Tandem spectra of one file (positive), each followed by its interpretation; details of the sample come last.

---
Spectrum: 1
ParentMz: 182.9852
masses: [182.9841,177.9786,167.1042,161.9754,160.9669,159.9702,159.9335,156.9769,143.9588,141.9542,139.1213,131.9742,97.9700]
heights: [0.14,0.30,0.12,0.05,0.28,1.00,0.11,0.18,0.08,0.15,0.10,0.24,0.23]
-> Reads as inorganic or metal-containing ion. RT 369 s.

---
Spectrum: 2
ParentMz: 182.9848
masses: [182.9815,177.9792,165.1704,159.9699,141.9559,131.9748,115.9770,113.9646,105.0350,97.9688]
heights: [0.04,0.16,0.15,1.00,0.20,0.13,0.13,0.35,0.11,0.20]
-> Reads as inorganic or metal-containing ion. RT 370 s.

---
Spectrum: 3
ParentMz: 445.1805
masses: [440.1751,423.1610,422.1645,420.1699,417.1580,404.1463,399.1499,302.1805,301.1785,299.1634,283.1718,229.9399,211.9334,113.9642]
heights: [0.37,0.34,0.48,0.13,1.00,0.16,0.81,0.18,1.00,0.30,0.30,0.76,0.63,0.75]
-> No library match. Formula: undetermined. RT 372 s.

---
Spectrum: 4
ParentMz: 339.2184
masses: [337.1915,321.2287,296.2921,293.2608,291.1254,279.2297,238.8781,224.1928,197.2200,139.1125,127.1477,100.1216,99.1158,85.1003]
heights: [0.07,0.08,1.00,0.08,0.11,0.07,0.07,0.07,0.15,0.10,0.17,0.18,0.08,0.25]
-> Tentative composition C16H35O5S+. A better scan would help confirm this. Much of the strong signal is not assigned to this ion. RT 373 s.

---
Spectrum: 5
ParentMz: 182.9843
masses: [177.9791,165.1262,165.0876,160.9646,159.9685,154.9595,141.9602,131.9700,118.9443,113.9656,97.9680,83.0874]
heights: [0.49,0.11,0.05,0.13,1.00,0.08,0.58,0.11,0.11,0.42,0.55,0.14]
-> Reads as inorganic or metal-containing ion. RT 373 s.

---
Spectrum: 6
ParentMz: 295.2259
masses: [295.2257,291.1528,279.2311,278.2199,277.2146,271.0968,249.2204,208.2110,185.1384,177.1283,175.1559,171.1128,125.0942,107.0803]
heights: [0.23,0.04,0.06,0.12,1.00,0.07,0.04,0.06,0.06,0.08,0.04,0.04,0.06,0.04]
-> C18H31O3+; most likely C18H30O3 as [M+H]+. No structure assigned. RT 374 s.
Peak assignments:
  177.1283 = C12H17O+
  277.2146 = C18H29O2+
  295.2257 = C18H31O3+ (precursor)

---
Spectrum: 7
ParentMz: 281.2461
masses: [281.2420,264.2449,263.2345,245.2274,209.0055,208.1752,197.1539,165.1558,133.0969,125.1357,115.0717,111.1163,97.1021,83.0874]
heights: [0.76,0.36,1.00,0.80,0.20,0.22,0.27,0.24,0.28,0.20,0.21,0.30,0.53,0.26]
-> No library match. Ranked ion formulas (unconfirmed): C18H33O2+ (49% of fragment height). Top candidate: [M+H]+ of C18H32O2. Assuming C18H33O2+: fragments: 263.2345 C18H31O+, 245.2274 C18H29+, 197.1539 C12H21O2+, 111.1163 C8H15+, 97.1021 C7H13+. Neutral losses: H2O to 263.2345. RT 375 s.

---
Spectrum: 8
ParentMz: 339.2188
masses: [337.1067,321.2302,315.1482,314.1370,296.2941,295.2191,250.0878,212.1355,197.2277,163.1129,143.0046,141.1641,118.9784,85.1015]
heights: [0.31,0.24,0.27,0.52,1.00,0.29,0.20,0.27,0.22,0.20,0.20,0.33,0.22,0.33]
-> Tentative composition C16H35O5S+. A better scan would help confirm this. Much of the strong signal is not assigned to this ion. RT 377 s.

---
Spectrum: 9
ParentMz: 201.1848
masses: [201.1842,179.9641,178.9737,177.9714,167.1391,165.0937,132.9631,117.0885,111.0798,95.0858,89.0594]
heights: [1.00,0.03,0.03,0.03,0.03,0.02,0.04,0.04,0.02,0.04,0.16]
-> Tentatively Dodecanoic acid, CCCCCCCCCCCC(=O)O or a related isomer (C12H24O2, [M+H]+). RT 377 s.

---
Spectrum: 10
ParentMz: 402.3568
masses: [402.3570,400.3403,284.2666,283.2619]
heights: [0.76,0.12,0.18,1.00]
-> Tentative composition C23H48NO4+. RT 380 s.
Candidates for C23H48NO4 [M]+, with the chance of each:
  2-hexadecanoyloxyethyl-bis(2-hydroxyethyl)-methylazanium, CCCCCCCCCCCCCCCC(=O)OCC[N+](C)(CCO)CCO (46%)
  something else (54%)
Peak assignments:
  283.2619 = C18H35O2+
  402.3570 = C23H48NO4+ (precursor)

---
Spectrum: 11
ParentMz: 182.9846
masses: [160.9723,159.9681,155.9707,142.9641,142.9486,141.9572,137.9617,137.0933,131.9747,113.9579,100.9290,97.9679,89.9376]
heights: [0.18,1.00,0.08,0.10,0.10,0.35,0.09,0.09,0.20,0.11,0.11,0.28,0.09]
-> Reads as inorganic or metal-containing ion. RT 382 s.

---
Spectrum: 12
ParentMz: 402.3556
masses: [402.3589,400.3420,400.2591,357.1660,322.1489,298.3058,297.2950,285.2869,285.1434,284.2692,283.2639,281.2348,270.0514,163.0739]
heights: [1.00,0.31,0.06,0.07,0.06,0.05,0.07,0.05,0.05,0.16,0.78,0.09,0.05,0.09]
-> Tentatively 2-hexadecanoyloxyethyl-bis(2-hydroxyethyl)-methylazanium, CCCCCCCCCCCCCCCC(=O)OCC[N+](C)(CCO)CCO or a related isomer (C23H48NO4, [M]+). A better scan would help confirm this. RT 383 s.
Candidates, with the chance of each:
  2-hexadecanoyloxyethyl-bis(2-hydroxyethyl)-methylazanium, CCCCCCCCCCCCCCCC(=O)OCC[N+](C)(CCO)CCO as [M]+ (64%)
  2-[2-[2-(methylamino)ethoxy]ethoxy]ethyl hexadecanoate, CCCCCCCCCCCCCCCC(=O)OCCOCCOCCNC as [M+H]+ (3%)
  something else (33%)
Peak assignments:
  283.2639 = C18H35O2+
  402.3589 = C23H48NO4+ (precursor)

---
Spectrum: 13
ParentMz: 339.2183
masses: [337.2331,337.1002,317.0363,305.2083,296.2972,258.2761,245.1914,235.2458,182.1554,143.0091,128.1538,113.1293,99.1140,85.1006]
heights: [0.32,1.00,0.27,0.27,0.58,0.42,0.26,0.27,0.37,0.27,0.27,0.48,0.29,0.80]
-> Tentative composition C16H35O5S+. A better scan would help confirm this. Much of the strong signal is not assigned to this ion. RT 383 s.

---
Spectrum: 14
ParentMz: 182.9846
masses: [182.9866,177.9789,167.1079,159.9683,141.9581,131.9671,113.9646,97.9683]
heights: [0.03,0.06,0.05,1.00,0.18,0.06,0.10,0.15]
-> Reads as inorganic or metal-containing ion. RT 384 s.

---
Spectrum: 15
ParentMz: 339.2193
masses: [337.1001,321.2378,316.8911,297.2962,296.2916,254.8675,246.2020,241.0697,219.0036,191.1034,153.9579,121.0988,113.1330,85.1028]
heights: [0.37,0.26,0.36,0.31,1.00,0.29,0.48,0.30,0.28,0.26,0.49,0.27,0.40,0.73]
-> Tentative composition C16H35O5S+. A better scan would help confirm this. Much of the strong signal is not assigned to this ion. RT 384 s.

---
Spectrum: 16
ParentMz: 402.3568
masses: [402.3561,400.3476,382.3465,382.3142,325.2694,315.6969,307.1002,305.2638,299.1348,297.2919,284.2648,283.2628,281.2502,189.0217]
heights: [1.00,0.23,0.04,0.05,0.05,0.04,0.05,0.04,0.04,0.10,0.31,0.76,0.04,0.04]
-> Tentative composition C23H48NO4+. RT 385 s.
Peak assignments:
  283.2628 = C18H35O2+
  402.3561 = C23H48NO4+ (precursor)

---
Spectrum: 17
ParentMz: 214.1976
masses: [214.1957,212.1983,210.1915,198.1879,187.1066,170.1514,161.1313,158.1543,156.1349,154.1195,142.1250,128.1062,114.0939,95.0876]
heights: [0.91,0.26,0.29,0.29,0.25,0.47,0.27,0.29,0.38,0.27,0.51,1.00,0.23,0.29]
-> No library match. Formula: undetermined. RT 387 s.

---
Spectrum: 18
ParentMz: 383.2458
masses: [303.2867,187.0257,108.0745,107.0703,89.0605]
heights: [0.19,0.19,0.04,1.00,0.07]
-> Likely 2-(2-tetradecoxyethoxy)ethyl hydrogen sulfate, CCCCCCCCCCCCCCOCCOCCOS(=O)(=O)O or a close isomer (C18H38O6S, [M+H]+). Class: Organic sulfuric acids and derivatives. RT 392 s.
Candidates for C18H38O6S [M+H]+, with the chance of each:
  2-(2-tetradecoxyethoxy)ethyl hydrogen sulfate, CCCCCCCCCCCCCCOCCOCCOS(=O)(=O)O (75%)
  something else (25%)
Peak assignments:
  89.0605 = C4H9O2+
  107.0703 = C4H11O3+
  187.0257 = C4H11O6S+
  303.2867 = C18H39O3+

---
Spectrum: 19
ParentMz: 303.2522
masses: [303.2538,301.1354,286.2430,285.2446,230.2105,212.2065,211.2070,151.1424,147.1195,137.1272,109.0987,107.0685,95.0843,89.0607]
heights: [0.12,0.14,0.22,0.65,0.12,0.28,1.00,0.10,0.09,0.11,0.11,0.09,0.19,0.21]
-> The ion is C17H35O4+. A better scan would help confirm this. RT 394 s.

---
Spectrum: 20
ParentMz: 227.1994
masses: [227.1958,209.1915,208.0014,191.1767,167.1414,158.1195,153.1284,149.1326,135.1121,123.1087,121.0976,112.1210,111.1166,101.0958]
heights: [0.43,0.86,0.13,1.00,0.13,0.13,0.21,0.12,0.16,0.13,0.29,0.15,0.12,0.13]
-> C14H27O2+; most likely C14H26O2 as [M+H]+. No structure assigned. RT 395 s.

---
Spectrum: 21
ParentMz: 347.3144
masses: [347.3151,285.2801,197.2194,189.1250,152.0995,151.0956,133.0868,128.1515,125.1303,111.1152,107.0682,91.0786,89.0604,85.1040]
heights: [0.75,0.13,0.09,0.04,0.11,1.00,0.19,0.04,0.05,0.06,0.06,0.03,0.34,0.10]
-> Tentatively 2-[2-(2-tetradecoxyethoxy)ethoxy]ethanol, CCCCCCCCCCCCCCOCCOCCOCCO or a related isomer (C20H42O4, [M+H]+). Class: Organooxygen compounds. A better scan would help confirm this. RT 398 s.
Candidates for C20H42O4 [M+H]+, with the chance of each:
  2-[2-(2-tetradecoxyethoxy)ethoxy]ethanol, CCCCCCCCCCCCCCOCCOCCOCCO (58%)
  something else (42%)
Peak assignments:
  151.0956 = C6H15O4+
  285.2801 = C18H37O2+
  347.3151 = C20H43O4+ (precursor)

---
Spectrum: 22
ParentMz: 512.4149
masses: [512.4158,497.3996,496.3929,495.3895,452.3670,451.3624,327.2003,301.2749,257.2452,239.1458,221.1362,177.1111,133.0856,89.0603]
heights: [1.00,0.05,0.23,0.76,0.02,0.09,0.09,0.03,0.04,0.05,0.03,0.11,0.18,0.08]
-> Tentatively Dodecylheptaglycol, CCCCCCCCCCCCOCCOCCOCCOCCOCCOCCOCCO or a related isomer (C26H54O8, [M+NH4]+). Class: Organooxygen compounds. RT 400 s.
Candidates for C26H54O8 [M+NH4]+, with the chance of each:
  Dodecylheptaglycol, CCCCCCCCCCCCOCCOCCOCCOCCOCCOCCOCCO (69%)
  something else (31%)
Peak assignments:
  89.0603 = C4H9O2+
  133.0856 = C6H13O3+
  177.1111 = C8H17O4+
  221.1362 = C10H21O5+
  257.2452 = C16H33O2+
  327.2003 = C14H31O8+
  451.3624 = C24H51O7+
  495.3895 = C26H55O8+

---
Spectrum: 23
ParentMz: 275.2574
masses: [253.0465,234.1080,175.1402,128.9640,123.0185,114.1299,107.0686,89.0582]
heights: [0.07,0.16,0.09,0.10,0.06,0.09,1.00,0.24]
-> The ion is C16H35O3+. A better scan would help confirm this. Much of the strong signal is not assigned to this ion. RT 405 s.

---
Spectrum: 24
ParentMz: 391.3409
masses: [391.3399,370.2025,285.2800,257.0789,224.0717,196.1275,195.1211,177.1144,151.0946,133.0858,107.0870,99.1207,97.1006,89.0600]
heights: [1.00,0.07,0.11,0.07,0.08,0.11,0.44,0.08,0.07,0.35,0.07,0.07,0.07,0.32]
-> C22H47O5+; most likely C22H46O5 as [M+H]+. No structure assigned. RT 406 s.
Candidates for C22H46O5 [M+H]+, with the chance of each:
  2-[2-[2-(2-tetradecoxyethoxy)ethoxy]ethoxy]ethanol, CCCCCCCCCCCCCCOCCOCCOCCOCCO (38%)
  2-[2-[2-(2-tetradecan-6-yloxyethoxy)ethoxy]ethoxy]ethanol, CCCCCCCCC(CCCCC)OCCOCCOCCOCCO (5%)
  2-[2-[2-(2-tetradecan-7-yloxyethoxy)ethoxy]ethoxy]ethanol, CCCCCCCC(CCCCCC)OCCOCCOCCOCCO (3%)
  something else (54%)
Peak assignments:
  97.1006 = C7H13+
  195.1211 = C8H19O5+
  285.2800 = C18H37O2+
  391.3399 = C22H47O5+ (precursor)

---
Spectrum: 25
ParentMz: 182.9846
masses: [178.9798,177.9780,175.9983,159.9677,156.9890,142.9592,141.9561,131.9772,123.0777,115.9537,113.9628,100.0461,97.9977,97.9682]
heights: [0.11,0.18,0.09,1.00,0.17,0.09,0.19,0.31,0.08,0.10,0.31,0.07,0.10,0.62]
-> Reads as inorganic or metal-containing ion. RT 406 s.

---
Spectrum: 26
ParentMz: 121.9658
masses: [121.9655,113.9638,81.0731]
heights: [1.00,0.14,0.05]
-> Reads as inorganic or metal-containing ion. A better scan would help confirm this. RT 407 s.

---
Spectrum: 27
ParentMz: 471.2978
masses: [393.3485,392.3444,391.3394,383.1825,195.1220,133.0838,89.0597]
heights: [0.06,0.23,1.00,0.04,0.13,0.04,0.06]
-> Tentative composition C22H47O8S+. This ion alone may not settle the call. RT 408 s.
Peak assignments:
  89.0597 = C4H9O2+
  195.1220 = C8H19O5+
  391.3394 = C22H47O5+

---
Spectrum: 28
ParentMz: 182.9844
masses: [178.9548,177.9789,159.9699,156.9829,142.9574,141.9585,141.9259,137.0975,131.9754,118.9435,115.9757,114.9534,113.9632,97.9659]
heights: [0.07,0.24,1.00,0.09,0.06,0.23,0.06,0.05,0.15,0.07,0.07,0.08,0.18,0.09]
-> Reads as inorganic or metal-containing ion. RT 409 s.

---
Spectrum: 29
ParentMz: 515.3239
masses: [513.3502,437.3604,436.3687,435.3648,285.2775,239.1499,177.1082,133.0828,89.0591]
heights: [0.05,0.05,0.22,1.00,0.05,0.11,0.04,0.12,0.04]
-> Tentative composition C24H51O9S+. A better scan would help confirm this. RT 409 s.
Candidates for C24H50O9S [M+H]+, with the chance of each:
  CCCCCCCCCCCCCCOCCOCCOCCOCCOCCOS(=O)(=O)O (24%)
  something else (76%)
Peak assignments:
  89.0591 = C4H9O2+
  239.1499 = C10H23O6+
  285.2775 = C18H37O2+
  435.3648 = C24H51O6+

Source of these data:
Source: Homo sapiens
Acquired on: maXis
Preparation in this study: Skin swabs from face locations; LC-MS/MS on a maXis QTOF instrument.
Time: day 14, 88 hours after use
Material: facial skin swab
Treatment: Colgate facial cleanser
Dataset: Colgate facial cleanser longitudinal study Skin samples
